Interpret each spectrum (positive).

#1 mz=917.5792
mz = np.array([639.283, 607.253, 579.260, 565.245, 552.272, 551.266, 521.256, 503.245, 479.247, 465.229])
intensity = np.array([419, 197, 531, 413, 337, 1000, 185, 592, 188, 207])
ion = ["C36H39N4O7+", "", "", "C33H33N4O5+", "", "C33H35N4O4+", "", "", "", ""]
Assignment: Best ion formula, uncertain: C56H77N4O7+. Confidence 0.54. Eluted at 815 s.
Structure candidates for C56H76N4O7 [M+H]+, most likely first: C=Cc1c(C)c2cc3nc(c4c5nc(cc6[nH]c(cc1[nH]2)c(C)c6CC)C(C)=C5C(=O)OC4(OC)C(=O)OC)C(CCC(=O)OCC=C(C)CCCC(C)CCCC(C)CCCC(C)C)C3C, p=27%; C=Cc1c2[nH]c(c1C)C=C1N=C(C(=C(O)C(=O)OC)C3=NC(=CC4=NC(=C2)C(C)=C4CC)C(C)=C3C(=O)OC)C(CCC(=O)OCC=C(C)CCCC(C)CCCC(C)CCCC(C)C)C1C, p=4%; none of these, p=69%

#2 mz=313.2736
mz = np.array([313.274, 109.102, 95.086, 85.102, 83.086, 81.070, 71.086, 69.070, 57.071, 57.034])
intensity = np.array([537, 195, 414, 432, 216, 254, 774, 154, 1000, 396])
ion = ["precursor", "C8H13+", "C7H11+", "C6H13+", "C6H11+", "C6H9+", "C5H11+", "C5H9+", "C4H9+", "C3H5O+"]
Assignment: Likely the lipid MG 16:0 (C19H38O4, [M+H-H2O]+). Confidence 0.84. Eluted at 818 s.

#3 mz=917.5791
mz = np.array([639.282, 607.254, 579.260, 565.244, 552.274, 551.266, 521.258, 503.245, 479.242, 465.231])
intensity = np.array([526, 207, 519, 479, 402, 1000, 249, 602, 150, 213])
ion = ["C36H39N4O7+", "", "", "", "C33H36N4O4+•", "C33H35N4O4+", "", "", "C27H33N3O5+•", ""]
Assignment: Best ion formula, uncertain: C56H77N4O7+. Confidence 0.54. Eluted at 820 s.
Structure candidates for C56H76N4O7 [M+H]+, most likely first: C=Cc1c(C)c2cc3nc(c4c5nc(cc6[nH]c(cc1[nH]2)c(C)c6CC)C(C)=C5C(=O)OC4(OC)C(=O)OC)C(CCC(=O)OCC=C(C)CCCC(C)CCCC(C)CCCC(C)C)C3C, p=27%; C=Cc1c2[nH]c(c1C)C=C1N=C(C(=C(O)C(=O)OC)C3=NC(=CC4=NC(=C2)C(C)=C4CC)C(C)=C3C(=O)OC)C(CCC(=O)OCC=C(C)CCCC(C)CCCC(C)CCCC(C)C)C1C, p=4%; none of these, p=69%

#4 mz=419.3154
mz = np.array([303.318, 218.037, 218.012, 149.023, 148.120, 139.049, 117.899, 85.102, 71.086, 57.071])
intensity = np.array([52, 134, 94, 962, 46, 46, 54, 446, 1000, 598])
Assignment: Fragments with one fitting formula: 149.023 C8H5O3+, 85.102 C6H13+, 71.086 C5H11+. Formula: undetermined. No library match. Eluted at 821 s.

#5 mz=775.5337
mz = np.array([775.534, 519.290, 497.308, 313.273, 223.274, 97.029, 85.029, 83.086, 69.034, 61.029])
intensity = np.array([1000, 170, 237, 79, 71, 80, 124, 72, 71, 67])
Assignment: Fragments with one fitting formula: 97.029 C5H5O2+, 85.029 C4H5O2+, 83.086 C6H11+, 61.029 C2H5O2+. Formula: undetermined. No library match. Eluted at 823 s.

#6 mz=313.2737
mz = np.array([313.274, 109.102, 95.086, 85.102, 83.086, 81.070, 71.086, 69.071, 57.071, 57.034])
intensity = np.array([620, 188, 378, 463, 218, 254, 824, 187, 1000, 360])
ion = ["precursor", "C8H13+", "C7H11+", "C6H13+", "C6H11+", "C6H9+", "C5H11+", "C5H9+", "C4H9+", "C3H5O+"]
Assignment: Likely the lipid MG 16:0 (C19H38O4, [M+H-H2O]+). Confidence 0.84. Eluted at 823 s.

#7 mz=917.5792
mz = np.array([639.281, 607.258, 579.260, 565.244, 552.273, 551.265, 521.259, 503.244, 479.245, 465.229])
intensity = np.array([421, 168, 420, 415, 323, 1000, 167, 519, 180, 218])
ion = ["", "", "C34H35N4O5+", "", "C30H38N3O7+", "C33H35N4O4+", "C34H35NO4+•", "", "", ""]
Assignment: Best ion formula, uncertain: C56H77N4O7+. Confidence 0.54. Eluted at 826 s.
Structure candidates for C56H76N4O7 [M+H]+, most likely first: C=Cc1c(C)c2cc3nc(c4c5nc(cc6[nH]c(cc1[nH]2)c(C)c6CC)C(C)=C5C(=O)OC4(OC)C(=O)OC)C(CCC(=O)OCC=C(C)CCCC(C)CCCC(C)CCCC(C)C)C3C, p=27%; C=Cc1c2[nH]c(c1C)C=C1N=C(C(=C(O)C(=O)OC)C3=NC(=CC4=NC(=C2)C(C)=C4CC)C(C)=C3C(=O)OC)C(CCC(=O)OCC=C(C)CCCC(C)CCCC(C)CCCC(C)C)C1C, p=4%; none of these, p=69%

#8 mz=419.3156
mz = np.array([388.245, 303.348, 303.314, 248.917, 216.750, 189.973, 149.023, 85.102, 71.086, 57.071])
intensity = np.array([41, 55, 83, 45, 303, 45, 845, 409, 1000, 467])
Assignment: Fragments with one fitting formula: 149.023 C8H5O3+, 85.102 C6H13+, 71.086 C5H11+. Formula: undetermined. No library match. Eluted at 826 s.

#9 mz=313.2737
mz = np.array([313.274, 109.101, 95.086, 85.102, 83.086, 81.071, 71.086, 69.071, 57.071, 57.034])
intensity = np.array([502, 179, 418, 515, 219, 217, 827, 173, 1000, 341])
ion = ["precursor", "C8H13+", "C7H11+", "C6H13+", "C6H11+", "C6H9+", "C5H11+", "C5H9+", "C4H9+", "C3H5O+"]
Assignment: Likely the lipid MG 16:0 (C19H38O4, [M+H-H2O]+). Confidence 0.84. Eluted at 829 s.

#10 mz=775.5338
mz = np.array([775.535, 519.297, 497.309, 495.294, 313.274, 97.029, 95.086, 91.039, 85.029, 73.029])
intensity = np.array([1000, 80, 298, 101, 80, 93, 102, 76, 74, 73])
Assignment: Fragments with one fitting formula: 97.029 C5H5O2+, 95.086 C7H11+, 91.039 C3H7O3+, 85.029 C4H5O2+, 73.029 C3H5O2+. Formula: undetermined. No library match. Eluted at 829 s.

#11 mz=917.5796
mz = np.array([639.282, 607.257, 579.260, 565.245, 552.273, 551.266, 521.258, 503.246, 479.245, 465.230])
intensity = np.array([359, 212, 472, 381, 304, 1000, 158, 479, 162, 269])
ion = ["C36H39N4O7+", "C35H35N4O6+", "C34H35N4O5+", "C33H33N4O5+", "C30H38N3O7+", "C33H35N4O4+", "", "C32H31N4O2+", "", "C29H29N4O2+"]
Assignment: Best ion formula, uncertain: C56H77N4O7+. Confidence 0.54. Eluted at 831 s.
Structure candidates for C56H76N4O7 [M+H]+, most likely first: C=Cc1c(C)c2cc3nc(c4c5nc(cc6[nH]c(cc1[nH]2)c(C)c6CC)C(C)=C5C(=O)OC4(OC)C(=O)OC)C(CCC(=O)OCC=C(C)CCCC(C)CCCC(C)CCCC(C)C)C3C, p=27%; C=Cc1c2[nH]c(c1C)C=C1N=C(C(=C(O)C(=O)OC)C3=NC(=CC4=NC(=C2)C(C)=C4CC)C(C)=C3C(=O)OC)C(CCC(=O)OCC=C(C)CCCC(C)CCCC(C)CCCC(C)C)C1C, p=4%; none of these, p=69%

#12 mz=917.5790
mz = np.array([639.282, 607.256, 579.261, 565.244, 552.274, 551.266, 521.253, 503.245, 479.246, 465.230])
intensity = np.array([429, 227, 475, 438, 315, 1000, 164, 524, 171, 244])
ion = ["C36H39N4O7+", "C35H35N4O6+", "C34H35N4O5+", "", "C33H36N4O4+•", "C33H35N4O4+", "C29H35N3O6+•", "", "C30H31N4O2+", ""]
Assignment: Best ion formula, uncertain: C56H77N4O7+. Confidence 0.54. Eluted at 837 s.
Structure candidates for C56H76N4O7 [M+H]+, most likely first: C=Cc1c(C)c2cc3nc(c4c5nc(cc6[nH]c(cc1[nH]2)c(C)c6CC)C(C)=C5C(=O)OC4(OC)C(=O)OC)C(CCC(=O)OCC=C(C)CCCC(C)CCCC(C)CCCC(C)C)C3C, p=27%; C=Cc1c2[nH]c(c1C)C=C1N=C(C(=C(O)C(=O)OC)C3=NC(=CC4=NC(=C2)C(C)=C4CC)C(C)=C3C(=O)OC)C(CCC(=O)OCC=C(C)CCCC(C)CCCC(C)CCCC(C)C)C1C, p=4%; none of these, p=69%

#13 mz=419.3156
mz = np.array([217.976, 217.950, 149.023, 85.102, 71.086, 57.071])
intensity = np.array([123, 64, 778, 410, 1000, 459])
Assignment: Fragments with one fitting formula: 149.023 C8H5O3+, 85.102 C6H13+, 71.086 C5H11+. Formula: undetermined. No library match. Eluted at 837 s.

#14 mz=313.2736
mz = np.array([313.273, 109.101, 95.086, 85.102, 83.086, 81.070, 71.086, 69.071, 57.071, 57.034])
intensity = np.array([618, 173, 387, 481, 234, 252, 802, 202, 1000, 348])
ion = ["precursor", "C8H13+", "C7H11+", "C6H13+", "C6H11+", "C6H9+", "C5H11+", "C5H9+", "C4H9+", "C3H5O+"]
Assignment: Likely the lipid MG 16:0 (C19H38O4, [M+H-H2O]+). Confidence 0.84. Eluted at 840 s.

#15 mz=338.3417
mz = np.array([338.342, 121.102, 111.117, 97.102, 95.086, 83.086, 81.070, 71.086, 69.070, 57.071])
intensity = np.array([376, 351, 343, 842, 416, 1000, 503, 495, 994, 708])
ion = ["precursor", "C9H13+", "C8H15+", "C7H13+", "C7H11+", "C6H11+", "C6H9+", "C5H11+", "C5H9+", "C4H9+"]
Assignment: C22H44NO+; most likely C22H43NO as [M+H]+. No structure assigned. Class: Fatty Acyls. Confidence 0.94. Eluted at 840 s.

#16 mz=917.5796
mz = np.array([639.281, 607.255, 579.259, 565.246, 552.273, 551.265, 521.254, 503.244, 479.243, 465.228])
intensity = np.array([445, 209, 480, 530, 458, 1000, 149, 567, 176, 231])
ion = ["", "", "", "C33H33N4O5+", "C30H38N3O7+", "C30H37N3O7+•", "C31H37O7+", "", "C29H35O6+", "C28H33O6+"]
Assignment: Best ion formula, uncertain: C56H77N4O7+. Confidence 0.54. Eluted at 842 s.
Structure candidates for C56H76N4O7 [M+H]+, most likely first: C=Cc1c(C)c2cc3nc(c4c5nc(cc6[nH]c(cc1[nH]2)c(C)c6CC)C(C)=C5C(=O)OC4(OC)C(=O)OC)C(CCC(=O)OCC=C(C)CCCC(C)CCCC(C)CCCC(C)C)C3C, p=27%; C=Cc1c2[nH]c(c1C)C=C1N=C(C(=C(O)C(=O)OC)C3=NC(=CC4=NC(=C2)C(C)=C4CC)C(C)=C3C(=O)OC)C(CCC(=O)OCC=C(C)CCCC(C)CCCC(C)CCCC(C)C)C1C, p=4%; none of these, p=69%

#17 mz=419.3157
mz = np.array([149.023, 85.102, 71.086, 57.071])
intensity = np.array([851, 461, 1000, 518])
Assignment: Fragments with one fitting formula: 149.023 C8H5O3+, 85.102 C6H13+, 71.086 C5H11+. Formula: undetermined. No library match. Eluted at 843 s.

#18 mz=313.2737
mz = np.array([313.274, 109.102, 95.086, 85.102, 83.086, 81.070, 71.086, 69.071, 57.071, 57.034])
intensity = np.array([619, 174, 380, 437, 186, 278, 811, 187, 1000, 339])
ion = ["precursor", "C8H13+", "C7H11+", "C6H13+", "C6H11+", "C6H9+", "C5H11+", "C5H9+", "C4H9+", "C3H5O+"]
Assignment: Likely the lipid MG 16:0 (C19H38O4, [M+H-H2O]+). Confidence 0.84. Eluted at 845 s.

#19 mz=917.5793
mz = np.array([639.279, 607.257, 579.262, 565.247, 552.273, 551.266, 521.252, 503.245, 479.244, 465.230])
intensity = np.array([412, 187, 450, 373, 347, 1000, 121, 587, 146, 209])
ion = ["", "C35H35N4O6+", "C34H35N4O5+", "C33H33N4O5+", "C30H38N3O7+", "C33H35N4O4+", "", "", "C29H35O6+", "C29H29N4O2+"]
Assignment: Best ion formula, uncertain: C56H77N4O7+. Confidence 0.54. Eluted at 848 s.
Structure candidates for C56H76N4O7 [M+H]+, most likely first: C=Cc1c(C)c2cc3nc(c4c5nc(cc6[nH]c(cc1[nH]2)c(C)c6CC)C(C)=C5C(=O)OC4(OC)C(=O)OC)C(CCC(=O)OCC=C(C)CCCC(C)CCCC(C)CCCC(C)C)C3C, p=27%; C=Cc1c2[nH]c(c1C)C=C1N=C(C(=C(O)C(=O)OC)C3=NC(=CC4=NC(=C2)C(C)=C4CC)C(C)=C3C(=O)OC)C(CCC(=O)OCC=C(C)CCCC(C)CCCC(C)CCCC(C)C)C1C, p=4%; none of these, p=69%

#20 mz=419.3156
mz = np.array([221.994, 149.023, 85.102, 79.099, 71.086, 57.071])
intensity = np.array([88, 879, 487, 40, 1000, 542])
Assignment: Fragments with one fitting formula: 149.023 C8H5O3+, 85.102 C6H13+, 71.086 C5H11+. Formula: undetermined. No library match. Eluted at 848 s.

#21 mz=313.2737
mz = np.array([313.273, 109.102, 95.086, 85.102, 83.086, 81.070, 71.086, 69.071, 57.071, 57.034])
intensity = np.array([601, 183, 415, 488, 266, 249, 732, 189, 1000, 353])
ion = ["precursor", "C8H13+", "C7H11+", "C6H13+", "C6H11+", "C6H9+", "C5H11+", "C5H9+", "C4H9+", "C3H5O+"]
Assignment: Likely the lipid MG 16:0 (C19H38O4, [M+H-H2O]+). Confidence 0.84. Eluted at 851 s.

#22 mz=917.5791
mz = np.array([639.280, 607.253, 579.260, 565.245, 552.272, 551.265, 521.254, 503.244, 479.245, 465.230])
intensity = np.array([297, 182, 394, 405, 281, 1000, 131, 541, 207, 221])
ion = ["", "", "C34H35N4O5+", "C33H33N4O5+", "C30H38N3O7+", "C33H35N4O4+", "C31H37O7+", "C31H35O6+", "", "C29H29N4O2+"]
Assignment: Best ion formula, uncertain: C56H77N4O7+. Confidence 0.54. Eluted at 853 s.
Structure candidates for C56H76N4O7 [M+H]+, most likely first: C=Cc1c(C)c2cc3nc(c4c5nc(cc6[nH]c(cc1[nH]2)c(C)c6CC)C(C)=C5C(=O)OC4(OC)C(=O)OC)C(CCC(=O)OCC=C(C)CCCC(C)CCCC(C)CCCC(C)C)C3C, p=27%; C=Cc1c2[nH]c(c1C)C=C1N=C(C(=C(O)C(=O)OC)C3=NC(=CC4=NC(=C2)C(C)=C4CC)C(C)=C3C(=O)OC)C(CCC(=O)OCC=C(C)CCCC(C)CCCC(C)CCCC(C)C)C1C, p=4%; none of these, p=69%

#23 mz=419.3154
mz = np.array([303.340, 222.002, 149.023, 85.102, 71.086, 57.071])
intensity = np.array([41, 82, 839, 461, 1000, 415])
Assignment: Formula candidates: C26H43O4+ (58% of fragment height). If right, neutral C26H42O4, [M+H]+. Under C26H43O4+: peaks explained: 149.023 C8H5O3+, 85.102 C6H13+, 71.086 C5H11+, 57.071 C4H9+. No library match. Eluted at 854 s.

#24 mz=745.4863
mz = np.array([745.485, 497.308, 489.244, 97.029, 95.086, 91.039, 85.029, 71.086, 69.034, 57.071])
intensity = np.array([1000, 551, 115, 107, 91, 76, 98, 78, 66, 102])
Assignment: Fragments with one fitting formula: 97.029 C5H5O2+, 95.086 C7H11+, 91.039 C3H7O3+, 85.029 C4H5O2+, 71.086 C5H11+, 69.034 C4H5O+, 57.071 C4H9+. Formula: undetermined. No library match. Eluted at 854 s.

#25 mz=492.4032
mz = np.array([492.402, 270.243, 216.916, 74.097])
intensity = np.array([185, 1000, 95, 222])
ion = ["precursor", "C16H32NO2+", "", "C4H12N+"]
Assignment: C28H55NNaO4+; most likely C28H55NO4 as [M+Na]+. No structure assigned. This ion alone may not settle the call. Confidence 0.79. Eluted at 855 s.

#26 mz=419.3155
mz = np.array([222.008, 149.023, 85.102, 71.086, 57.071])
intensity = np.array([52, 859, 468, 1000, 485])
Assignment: Fragments with one fitting formula: 149.023 C8H5O3+, 85.102 C6H13+, 71.086 C5H11+. Formula: undetermined. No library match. Eluted at 860 s.

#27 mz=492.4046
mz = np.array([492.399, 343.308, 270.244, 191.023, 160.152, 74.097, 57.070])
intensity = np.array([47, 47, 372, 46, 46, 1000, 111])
ion = ["", "", "C16H32NO2+", "", "", "", "C4H9+"]
Assignment: Best ion formula, uncertain: C30H54NO4+. A better scan would help confirm this. Confidence 0.69. Eluted at 861 s.

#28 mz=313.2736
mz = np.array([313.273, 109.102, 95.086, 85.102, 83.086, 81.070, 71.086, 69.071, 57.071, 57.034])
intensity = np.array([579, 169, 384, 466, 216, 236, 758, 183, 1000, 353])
ion = ["precursor", "C8H13+", "C7H11+", "C6H13+", "C6H11+", "C6H9+", "C5H11+", "C5H9+", "C4H9+", "C3H5O+"]
Assignment: Likely the lipid MG 16:0 (C19H38O4, [M+H-H2O]+). Confidence 0.84. Eluted at 862 s.

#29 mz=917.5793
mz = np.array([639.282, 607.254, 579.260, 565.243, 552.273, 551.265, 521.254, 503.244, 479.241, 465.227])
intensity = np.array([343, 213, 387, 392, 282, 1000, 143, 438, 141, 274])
ion = ["C36H39N4O7+", "", "", "", "C30H38N3O7+", "C33H35N4O4+", "C31H37O7+", "C31H35O6+", "", "C26H31N3O5+•"]
Assignment: Best ion formula, uncertain: C56H77N4O7+. Confidence 0.54. Eluted at 864 s.
Structure candidates for C56H76N4O7 [M+H]+, most likely first: C=Cc1c(C)c2cc3nc(c4c5nc(cc6[nH]c(cc1[nH]2)c(C)c6CC)C(C)=C5C(=O)OC4(OC)C(=O)OC)C(CCC(=O)OCC=C(C)CCCC(C)CCCC(C)CCCC(C)C)C3C, p=27%; C=Cc1c2[nH]c(c1C)C=C1N=C(C(=C(O)C(=O)OC)C3=NC(=CC4=NC(=C2)C(C)=C4CC)C(C)=C3C(=O)OC)C(CCC(=O)OCC=C(C)CCCC(C)CCCC(C)CCCC(C)C)C1C, p=4%; none of these, p=69%

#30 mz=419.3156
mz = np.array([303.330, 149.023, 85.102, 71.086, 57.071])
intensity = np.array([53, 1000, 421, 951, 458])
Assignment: Fragments with one fitting formula: 149.023 C8H5O3+, 85.102 C6H13+, 71.086 C5H11+. Formula: undetermined. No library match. Eluted at 865 s.

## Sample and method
Species: Tolypothrix tenuis SAG 94.79
Mass spectrometer: Q Exactive HF
Preparation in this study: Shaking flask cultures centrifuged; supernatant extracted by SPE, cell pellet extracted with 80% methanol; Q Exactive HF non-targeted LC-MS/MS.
Sample metadata: material: cell pellet; setting: shaking flask culture; extract: 80% methanol
Data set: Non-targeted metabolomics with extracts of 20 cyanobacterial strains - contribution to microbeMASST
